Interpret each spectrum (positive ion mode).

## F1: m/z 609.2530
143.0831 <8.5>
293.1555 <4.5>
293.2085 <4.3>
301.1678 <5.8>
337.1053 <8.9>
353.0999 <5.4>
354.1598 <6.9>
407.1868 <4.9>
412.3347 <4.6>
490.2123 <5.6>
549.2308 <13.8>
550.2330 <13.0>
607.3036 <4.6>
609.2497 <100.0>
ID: Ion formula probably C28H42NaO13+. A better scan would help confirm this. tR 223 s.
Annotated peaks: 293.1555 = C13H25O7+; 609.2497 = precursor

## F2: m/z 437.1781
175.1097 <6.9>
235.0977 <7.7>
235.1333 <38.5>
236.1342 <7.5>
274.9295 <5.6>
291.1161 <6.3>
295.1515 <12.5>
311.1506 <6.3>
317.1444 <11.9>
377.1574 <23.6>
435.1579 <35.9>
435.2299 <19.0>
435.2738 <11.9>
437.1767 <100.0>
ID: Ion formula probably C20H30NaO9+. A better scan would help confirm this. tR 209 s.

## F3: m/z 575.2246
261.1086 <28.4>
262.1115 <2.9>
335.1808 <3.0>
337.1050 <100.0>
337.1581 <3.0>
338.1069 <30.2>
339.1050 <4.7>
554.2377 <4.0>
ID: Ion formula probably C31H36NaO9+. tR 198 s.

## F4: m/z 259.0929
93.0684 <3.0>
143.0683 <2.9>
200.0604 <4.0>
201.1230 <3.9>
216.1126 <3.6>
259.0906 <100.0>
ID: Ion formula probably C13H16NaO4+. A better scan would help confirm this. tR 209 s.

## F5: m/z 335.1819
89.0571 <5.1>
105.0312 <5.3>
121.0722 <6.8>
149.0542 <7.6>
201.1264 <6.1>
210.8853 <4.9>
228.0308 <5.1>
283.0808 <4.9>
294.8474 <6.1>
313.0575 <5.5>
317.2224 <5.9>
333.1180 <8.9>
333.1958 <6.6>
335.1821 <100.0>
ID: Ion formula probably C17H28NaO5+. Another ion of the same compound would help confirm this. tR 196 s.

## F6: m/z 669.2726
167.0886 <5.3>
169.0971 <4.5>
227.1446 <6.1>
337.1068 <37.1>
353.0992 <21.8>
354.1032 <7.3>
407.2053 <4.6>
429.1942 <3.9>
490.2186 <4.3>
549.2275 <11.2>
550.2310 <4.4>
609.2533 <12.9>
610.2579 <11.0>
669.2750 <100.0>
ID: Mass differences fit C2H4O2 to 609.2533. tR 224 s.

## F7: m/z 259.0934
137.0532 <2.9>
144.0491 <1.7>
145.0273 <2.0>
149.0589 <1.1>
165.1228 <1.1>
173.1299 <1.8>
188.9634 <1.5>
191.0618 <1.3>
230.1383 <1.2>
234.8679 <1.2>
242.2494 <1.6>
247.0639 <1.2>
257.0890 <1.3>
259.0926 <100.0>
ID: Ion formula probably C13H16NaO4+. A better scan would help confirm this. tR 212 s.

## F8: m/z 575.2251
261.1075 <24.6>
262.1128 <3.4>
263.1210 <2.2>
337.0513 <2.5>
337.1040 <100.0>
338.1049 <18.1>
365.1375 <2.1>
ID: Ion formula probably C31H36NaO9+. tR 199 s.
Annotated peaks: 261.1075 = C13H18NaO4+

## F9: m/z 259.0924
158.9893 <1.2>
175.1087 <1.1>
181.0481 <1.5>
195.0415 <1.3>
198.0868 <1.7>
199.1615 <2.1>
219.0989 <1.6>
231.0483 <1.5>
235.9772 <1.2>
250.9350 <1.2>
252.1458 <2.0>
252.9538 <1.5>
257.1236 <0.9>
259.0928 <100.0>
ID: Ion formula probably C13H16NaO4+. A better scan would help confirm this. tR 208 s.

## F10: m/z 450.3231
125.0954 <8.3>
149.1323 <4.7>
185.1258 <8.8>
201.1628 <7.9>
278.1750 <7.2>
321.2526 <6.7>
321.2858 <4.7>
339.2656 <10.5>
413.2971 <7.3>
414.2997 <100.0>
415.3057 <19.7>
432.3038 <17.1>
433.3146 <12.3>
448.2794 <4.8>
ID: Ion C26H44NO5+, likely [M+H]+ of C26H43NO5; structure open. Likely class: Steroids and steroid derivatives. tR 222 s.
Annotated peaks: 125.0954 = C8H13O+; 149.1323 = C11H17+; 201.1628 = C15H21+; 278.1750 = C16H24NO3+; 339.2656 = C24H35O+; 414.2997 = C26H40NO3+ (2 H2O lost)
Ranked candidates for C26H43NO5 [M+H]+: glycodeoxycholic acid, CC(CCC(=O)NCC(=O)O)C1CCC2C3CCC4CC(O)CCC4(C)C3CC(O)C12C (30%); Glycohyodeoxycholic acid, CC(CCC(=O)NCC(=O)O)C1CCC2C3CC(O)C4CC(O)CCC4(C)C3CCC12C (4%); other (66%)

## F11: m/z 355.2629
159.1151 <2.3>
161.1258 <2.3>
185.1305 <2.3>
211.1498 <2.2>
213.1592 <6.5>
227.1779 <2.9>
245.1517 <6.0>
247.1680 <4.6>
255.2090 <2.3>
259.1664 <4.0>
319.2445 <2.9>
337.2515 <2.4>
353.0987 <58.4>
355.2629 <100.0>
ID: Ion C24H35O2+, likely [M+H-2H2O]+ of C24H38O4; structure open. tR 220 s.

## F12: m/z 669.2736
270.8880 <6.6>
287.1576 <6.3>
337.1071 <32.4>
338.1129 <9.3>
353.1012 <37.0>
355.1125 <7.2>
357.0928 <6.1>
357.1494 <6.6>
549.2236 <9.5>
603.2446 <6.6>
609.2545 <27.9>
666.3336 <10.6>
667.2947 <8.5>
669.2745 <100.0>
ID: Mass differences fit C2H4O2 to 609.2545. tR 222 s.

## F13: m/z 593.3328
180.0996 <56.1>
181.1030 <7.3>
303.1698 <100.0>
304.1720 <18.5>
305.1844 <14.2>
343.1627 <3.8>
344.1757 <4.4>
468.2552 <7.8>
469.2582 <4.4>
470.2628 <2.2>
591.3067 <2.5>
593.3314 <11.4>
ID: [M+H]+ of C33H44N4O6; best candidate, uncertain: Urobilinogen, CCC1=C(C)C(Cc2[nH]c(Cc3[nH]c(CC4NC(=O)C(C)=C4CC)c(C)c3CCC(=O)O)c(CCC(=O)O)c2C)NC1=O. Likely class: Tetrapyrroles and derivatives. tR 226 s.
Annotated peaks: 305.1844 = C17H25N2O3+; 344.1757 = C22H22N3O+; 468.2552 = C31H34NO3+; 469.2582 = C28H37O6+; 593.3314 = precursor
Ranked candidates for C33H44N4O6 [M+H]+: Urobilinogen, CCC1=C(C)C(Cc2[nH]c(Cc3[nH]c(CC4NC(=O)C(C)=C4CC)c(C)c3CCC(=O)O)c(CCC(=O)O)c2C)NC1=O (64%); CCC1=C(C)C(Cc2[nH]c(Cc3[nH]c(CC4NC(=O)C(CC)=C4C)c(C)c3CCC(=O)O)c(CCC(=O)O)c2C)NC1=O (6%); other (30%)

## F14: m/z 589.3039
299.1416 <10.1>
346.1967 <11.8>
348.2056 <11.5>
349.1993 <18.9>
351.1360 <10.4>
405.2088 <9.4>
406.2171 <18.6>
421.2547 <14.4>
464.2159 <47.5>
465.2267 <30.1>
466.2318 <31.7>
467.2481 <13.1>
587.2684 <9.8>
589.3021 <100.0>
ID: Ion formula probably C33H41N4O6+. A better scan would help confirm this. tR 199 s.
Annotated peaks: 299.1416 = C22H19O+; 348.2056 = C22H26N3O+; 405.2088 = C20H29N4O5+; 465.2267 = C28H33O6+; 467.2481 = C27H35N2O5+; 589.3021 = precursor
Ranked candidates for C33H40N4O6 [M+H]+: C=CC1=C(C)C(CC2=NC(=Cc3[nH]c(CC4NC(=O)C(C)=C4CC)c(C)c3CCC(=O)O)C(CCC(=O)O)=C2C)NC1=O (25%); CCC1=C(C)C(C=c2[nH]c(=Cc3[nH]c(CC4NC(=O)C(C)=C4CC)c(C)c3CCC(=O)O)c(CCC(=O)O)c2C)=NC1=O (3%); other (72%)

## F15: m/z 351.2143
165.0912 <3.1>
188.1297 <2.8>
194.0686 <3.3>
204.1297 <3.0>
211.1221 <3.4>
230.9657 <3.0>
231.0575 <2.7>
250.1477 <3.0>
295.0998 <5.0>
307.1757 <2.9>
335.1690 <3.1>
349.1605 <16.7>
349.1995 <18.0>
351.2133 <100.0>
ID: Ion formula probably C18H32NaO5+. A better scan would help confirm this. tR 191 s.

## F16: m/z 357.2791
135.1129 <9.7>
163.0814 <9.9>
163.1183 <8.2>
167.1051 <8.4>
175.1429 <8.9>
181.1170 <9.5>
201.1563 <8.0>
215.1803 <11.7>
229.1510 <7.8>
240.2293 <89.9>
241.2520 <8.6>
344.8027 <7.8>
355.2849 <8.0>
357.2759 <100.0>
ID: Ion formula probably C24H37O2+. A better scan would help confirm this. tR 216 s.

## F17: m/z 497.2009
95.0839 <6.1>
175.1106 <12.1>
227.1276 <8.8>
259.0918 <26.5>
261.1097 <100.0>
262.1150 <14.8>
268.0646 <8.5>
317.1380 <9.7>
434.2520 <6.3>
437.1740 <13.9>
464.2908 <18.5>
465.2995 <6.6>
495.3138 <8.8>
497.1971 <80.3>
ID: Ion formula probably C22H34NaO11+. A better scan would help confirm this. tR 207 s.
Annotated peaks: 175.1106 = C12H15O+; 227.1276 = C12H19O4+; 259.0918 = C13H16NaO4+; 437.1740 = C20H30NaO9+ (C2H4O2 lost); 497.1971 = precursor

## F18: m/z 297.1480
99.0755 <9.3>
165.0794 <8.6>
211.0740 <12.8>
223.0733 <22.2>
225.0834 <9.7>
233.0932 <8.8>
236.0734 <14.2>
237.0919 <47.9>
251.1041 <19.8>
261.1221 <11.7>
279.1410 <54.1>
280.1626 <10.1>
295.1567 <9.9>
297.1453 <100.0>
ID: Ion formula probably C19H21O3+. tR 172 s.

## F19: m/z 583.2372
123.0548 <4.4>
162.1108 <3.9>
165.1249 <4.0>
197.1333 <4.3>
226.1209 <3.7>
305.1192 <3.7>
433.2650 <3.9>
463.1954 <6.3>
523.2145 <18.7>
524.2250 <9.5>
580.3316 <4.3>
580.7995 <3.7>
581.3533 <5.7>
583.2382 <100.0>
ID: Ion formula probably C26H40NaO13+. A better scan would help confirm this. tR 217 s.

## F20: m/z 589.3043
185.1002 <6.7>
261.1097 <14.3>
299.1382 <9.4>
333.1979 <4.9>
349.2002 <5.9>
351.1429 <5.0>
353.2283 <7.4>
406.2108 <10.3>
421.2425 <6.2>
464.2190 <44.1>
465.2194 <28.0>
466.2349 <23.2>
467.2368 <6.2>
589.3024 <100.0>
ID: Ion formula probably C33H41N4O6+. A better scan would help confirm this. tR 201 s.
Annotated peaks: 299.1382 = C17H19N2O3+; 351.1429 = C19H19N4O3+; 465.2194 = C30H29N2O3+; 589.3024 = precursor
Ranked candidates for C33H40N4O6 [M+H]+: C=CC1=C(C)C(CC2=NC(=Cc3[nH]c(CC4NC(=O)C(C)=C4CC)c(C)c3CCC(=O)O)C(CCC(=O)O)=C2C)NC1=O (25%); CCC1=C(C)C(C=c2[nH]c(=Cc3[nH]c(CC4NC(=O)C(C)=C4CC)c(C)c3CCC(=O)O)c(CCC(=O)O)c2C)=NC1=O (3%); other (72%)

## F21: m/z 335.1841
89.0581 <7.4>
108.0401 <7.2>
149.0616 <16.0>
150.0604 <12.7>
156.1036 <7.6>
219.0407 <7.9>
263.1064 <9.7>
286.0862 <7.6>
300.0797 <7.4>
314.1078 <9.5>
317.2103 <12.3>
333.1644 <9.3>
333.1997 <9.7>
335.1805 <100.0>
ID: Ion formula probably C17H28NaO5+. Another ion of the same compound would help confirm this. tR 194 s.

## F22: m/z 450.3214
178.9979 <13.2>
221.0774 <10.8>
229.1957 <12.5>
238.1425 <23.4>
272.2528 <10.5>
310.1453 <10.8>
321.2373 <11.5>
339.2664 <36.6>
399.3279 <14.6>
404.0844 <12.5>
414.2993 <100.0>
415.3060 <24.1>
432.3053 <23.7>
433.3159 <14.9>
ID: Ion C26H44NO5+, likely [M+H]+ of C26H43NO5; structure open. Likely class: Steroids and steroid derivatives. tR 223 s.
Annotated peaks: 229.1957 = C17H25+; 238.1425 = C13H20NO3+; 339.2664 = C24H35O+; 414.2993 = C26H40NO3+ (2 H2O lost); 432.3053 = C26H42NO4+ (H2O lost)
Ranked candidates for C26H43NO5 [M+H]+: glycodeoxycholic acid, CC(CCC(=O)NCC(=O)O)C1CCC2C3CCC4CC(O)CCC4(C)C3CC(O)C12C (30%); Glycohyodeoxycholic acid, CC(CCC(=O)NCC(=O)O)C1CCC2C3CC(O)C4CC(O)CCC4(C)C3CCC12C (3%); other (67%)

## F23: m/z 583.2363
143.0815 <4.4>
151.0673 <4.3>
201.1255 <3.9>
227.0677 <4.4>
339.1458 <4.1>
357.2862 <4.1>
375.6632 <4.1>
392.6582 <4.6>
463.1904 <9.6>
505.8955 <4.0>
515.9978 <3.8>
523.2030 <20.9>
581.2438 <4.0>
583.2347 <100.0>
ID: Ion formula probably C26H40NaO13+. A better scan would help confirm this. tR 216 s.

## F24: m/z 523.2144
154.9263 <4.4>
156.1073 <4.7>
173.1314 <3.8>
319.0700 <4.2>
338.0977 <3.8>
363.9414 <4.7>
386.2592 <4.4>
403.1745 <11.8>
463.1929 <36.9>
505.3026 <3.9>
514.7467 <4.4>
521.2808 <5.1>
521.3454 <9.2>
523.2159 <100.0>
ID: Ion formula probably C24H36NaO11+. tR 215 s.
Annotated peaks: 173.1314 = C13H17+; 463.1929 = C22H32NaO9+ (C2H4O2 lost); 523.2159 = precursor

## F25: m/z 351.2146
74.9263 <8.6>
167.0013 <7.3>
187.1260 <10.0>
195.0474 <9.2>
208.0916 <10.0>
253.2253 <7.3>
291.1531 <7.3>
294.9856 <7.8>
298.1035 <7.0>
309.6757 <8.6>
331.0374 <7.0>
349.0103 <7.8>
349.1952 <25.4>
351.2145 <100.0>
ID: Ion formula probably C20H31O5+. A better scan would help confirm this. tR 212 s.

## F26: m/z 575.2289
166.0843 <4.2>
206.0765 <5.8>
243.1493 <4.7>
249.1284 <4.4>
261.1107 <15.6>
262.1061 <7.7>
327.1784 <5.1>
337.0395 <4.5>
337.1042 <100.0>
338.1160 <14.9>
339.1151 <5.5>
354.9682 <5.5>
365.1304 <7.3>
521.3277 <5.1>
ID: Ion formula probably C31H36NaO9+. A better scan would help confirm this. tR 200 s.
Annotated peaks: 249.1284 = C18H17O+; 365.1304 = C20H22NaO5+

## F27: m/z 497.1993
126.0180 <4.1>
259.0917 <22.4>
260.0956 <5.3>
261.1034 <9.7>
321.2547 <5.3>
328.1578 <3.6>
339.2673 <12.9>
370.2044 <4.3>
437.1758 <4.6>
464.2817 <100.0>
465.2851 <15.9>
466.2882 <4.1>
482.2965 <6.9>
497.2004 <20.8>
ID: Ion formula probably C22H34NaO11+. A better scan would help confirm this. Much of the strong signal is not assigned to this ion. tR 208 s.

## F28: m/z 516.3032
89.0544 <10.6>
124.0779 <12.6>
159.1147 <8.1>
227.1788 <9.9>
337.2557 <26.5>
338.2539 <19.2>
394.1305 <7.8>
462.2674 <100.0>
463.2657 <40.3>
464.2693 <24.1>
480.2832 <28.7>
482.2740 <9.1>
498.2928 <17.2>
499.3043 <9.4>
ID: Ion formula probably C26H46NO7S+. Likely class: Steroids and steroid derivatives. tR 193 s.
Annotated peaks: 159.1147 = C12H15+; 227.1788 = C17H23+; 338.2539 = C16H36NO6+; 462.2674 = C26H40NO4S+ (3 H2O lost); 463.2657 = C23H43O7S+ (C3H3N lost)

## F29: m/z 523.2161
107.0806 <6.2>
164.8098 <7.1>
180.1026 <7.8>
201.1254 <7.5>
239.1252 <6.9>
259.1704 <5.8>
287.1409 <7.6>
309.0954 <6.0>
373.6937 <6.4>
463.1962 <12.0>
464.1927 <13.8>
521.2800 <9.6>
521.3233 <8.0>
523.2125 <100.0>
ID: Ion formula probably C24H36NaO11+. A better scan would help confirm this. tR 214 s.

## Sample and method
Organism: Homo sapiens
Mass spectrometer: maXis
Run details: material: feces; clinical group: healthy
Project: DrugMetabolism
